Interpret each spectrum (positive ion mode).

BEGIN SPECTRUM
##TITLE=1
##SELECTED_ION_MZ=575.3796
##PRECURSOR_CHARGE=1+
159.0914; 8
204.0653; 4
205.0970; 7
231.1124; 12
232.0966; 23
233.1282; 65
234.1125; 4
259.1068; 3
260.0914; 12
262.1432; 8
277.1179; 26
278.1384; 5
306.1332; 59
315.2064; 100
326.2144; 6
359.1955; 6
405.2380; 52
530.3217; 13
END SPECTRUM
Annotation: Neutral losses: C2H7N to 530.3217. Fragments with one fitting formula: 159.0914 C10H11N2+. Tentative formulas, best first: C31H51N4O6+ (score 0.39, explains 97%). RT = 6.7 min

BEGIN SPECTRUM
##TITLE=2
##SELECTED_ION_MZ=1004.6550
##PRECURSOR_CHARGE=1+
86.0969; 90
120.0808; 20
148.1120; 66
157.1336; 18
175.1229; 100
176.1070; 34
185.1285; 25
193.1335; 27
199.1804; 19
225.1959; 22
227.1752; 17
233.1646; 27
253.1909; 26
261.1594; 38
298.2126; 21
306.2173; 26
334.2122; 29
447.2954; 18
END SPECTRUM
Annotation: Fragments with one fitting formula: 157.1336 C8H17N2O+, 148.1120 C10H14N+, 120.0808 C8H10N+, 86.0969 C5H12N+. RT = 6.8 min

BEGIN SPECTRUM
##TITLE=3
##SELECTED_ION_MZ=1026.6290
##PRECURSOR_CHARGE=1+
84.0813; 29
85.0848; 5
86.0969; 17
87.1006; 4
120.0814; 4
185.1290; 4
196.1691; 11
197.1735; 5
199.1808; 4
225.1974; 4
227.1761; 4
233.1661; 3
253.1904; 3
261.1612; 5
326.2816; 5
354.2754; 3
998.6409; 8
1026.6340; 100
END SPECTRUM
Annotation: Fragments with one fitting formula: 120.0814 C8H10N+, 86.0969 C5H12N+, 84.0813 C5H10N+. RT = 6.8 min

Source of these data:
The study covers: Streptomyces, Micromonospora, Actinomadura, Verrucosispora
Acquired on: Q Exactive
Sample: material: bacterial culture crude extract; medium: medium A1; method: Q Exactive, C18, positive mode; extract: ethyl acetate; strain: PTE-040; time: 7 days
Title: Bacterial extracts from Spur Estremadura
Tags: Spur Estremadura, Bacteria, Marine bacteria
